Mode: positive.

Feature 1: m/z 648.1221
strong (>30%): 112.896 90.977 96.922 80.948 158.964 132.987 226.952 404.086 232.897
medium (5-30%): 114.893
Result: Reads as inorganic or metal-containing ion. Estimated probability 0.65. Eluted at 1.4 min.

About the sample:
Source: Vipera
Acquired on: Q Exactive HF
Preparation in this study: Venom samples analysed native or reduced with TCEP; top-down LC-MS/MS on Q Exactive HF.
Material: venom
Treatment: native (not reduced)
Title: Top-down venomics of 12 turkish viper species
Keywords: Venom, Top-down proteomics, Top-down venomics
